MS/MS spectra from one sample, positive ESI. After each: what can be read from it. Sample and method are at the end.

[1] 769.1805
peak 71.050 / 66 [C4H7O+]
peak 85.029 / 113 [C4H5O2+]
peak 127.039 / 34
peak 129.054 / 30
peak 145.050 / 23
peak 303.050 / 1000 [C15H11O7+]
peak 317.065 / 156 [C16H13O7+]
peak 345.059 / 20
peak 623.126 / 26
ID: Tentative composition C33H37O21+. Class: Flavonoids. Observed at 255 s.
Candidates for C33H38O22 [M+H-H2O]+, with the chance of each: quercetin 3-rutinoside-7-glucuronide, CC1OC(OCC2OC(Oc3c(-c4ccc(O)c(O)c4)oc4cc(OC5OC(C(=O)O)C(O)C(O)C5O)cc(O)c4c3=O)C(O)C(O)C2O)C(O)C(O)C1O (0.11); Quercetin 3-glucuronide-7-rutinoside, CC1OC(OCC2OC(Oc3cc(O)c4c(=O)c(OC5OC(C(=O)O)C(O)C(O)C5O)c(-c5ccc(O)c(O)c5)oc4c3)C(O)C(O)C2O)C(O)C(O)C1O (0.03); none of these (0.86)

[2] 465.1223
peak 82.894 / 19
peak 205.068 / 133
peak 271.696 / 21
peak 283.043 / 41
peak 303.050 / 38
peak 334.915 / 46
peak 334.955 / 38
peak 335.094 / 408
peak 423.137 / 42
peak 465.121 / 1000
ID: Formula candidates: C22H25O9S+ (score 0.18, explains 52%); C23H21N4O5S+ (score 0.08, explains 52%). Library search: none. Observed at 137 s.

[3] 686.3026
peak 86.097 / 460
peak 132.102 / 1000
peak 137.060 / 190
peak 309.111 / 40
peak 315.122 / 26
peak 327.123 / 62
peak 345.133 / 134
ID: Formula candidates: C32H48NO15+ (score 0.81, explains 100%). Assuming C32H48NO15+: assigned ions: 345.133 C19H21O6+, 327.123 C19H19O5+, 309.111 C19H17O4+, 137.060 C8H9O2+. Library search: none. Observed at 116 s.

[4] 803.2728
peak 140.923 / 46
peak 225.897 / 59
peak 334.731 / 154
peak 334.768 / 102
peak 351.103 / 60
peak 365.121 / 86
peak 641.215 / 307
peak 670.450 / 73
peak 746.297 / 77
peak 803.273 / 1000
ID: Composition C37H48NaO18+; not identified further. This ion alone may not settle the call. Observed at 232 s.

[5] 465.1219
peak 205.068 / 109 [C6H14NaO6+]
peak 283.043 / 25 [C10H12NaO8+]
peak 335.094 / 501 [C11H20NaO10+]
peak 465.121 / 1000 [precursor]
ID: Ion C16H26NaO14+, likely [M+Na]+ of C16H26O14; structure open. This ion alone may not settle the call. Observed at 115 s.

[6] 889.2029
peak 71.050 / 39
peak 85.029 / 52 [C4H5O2+]
peak 109.029 / 25
peak 127.039 / 29
peak 147.044 / 25
peak 163.039 / 967 [C9H7O3+]
peak 303.049 / 1000 [C15H11O7+]
peak 345.060 / 47 [C17H13O8+]
peak 449.108 / 31
peak 581.113 / 205 [C25H25O16+]
ID: [M+H]+ of C40H40O23; a weak lead is CC1OC(Oc2c(-c3ccc(O)c(O)c3)oc3cc(OC4OC(COC(=O)C(CC(=O)O)OC(=O)C=Cc5ccc(O)c(O)c5)C(O)C(O)C4O)cc(O)c3c2=O)C(O)C(O)C1O or something close to it. Observed at 250 s.

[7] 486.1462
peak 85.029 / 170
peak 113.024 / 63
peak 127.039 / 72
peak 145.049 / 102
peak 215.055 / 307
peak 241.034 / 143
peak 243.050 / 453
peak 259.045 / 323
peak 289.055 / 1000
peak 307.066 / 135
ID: Formula candidates: C17H28NO15+ (score 0.87, explains 91%). Assuming C17H28NO15+: assigned ions: 307.066 C11H15O10+, 289.055 C11H13O9+, 259.045 C10H11O8+, 243.050 C10H11O7+, 241.034 C10H9O7+, 215.055 C9H11O6+, 145.049 C6H9O4+, 127.039 C6H7O3+, 113.024 C5H5O3+, 85.029 C4H5O2+. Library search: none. Observed at 115 s.

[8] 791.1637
peak 325.029 / 260
peak 343.062 / 173 [C12H16NaO10+]
peak 487.085 / 298
peak 557.087 / 135
peak 585.085 / 39
peak 603.098 / 51
peak 645.106 / 1000 [C27H26NaO17+]
peak 701.051 / 29
peak 747.559 / 69
peak 791.157 / 221 [precursor]
ID: Tentative composition C33H36NaO21+. This ion alone may not settle the call. Observed at 251 s.

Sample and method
Organism: Euonymus atropurpureus
Mass spectrometer: Orbitrap Fusion
Setting: botanical garden, adult live plants
Material: stem
Data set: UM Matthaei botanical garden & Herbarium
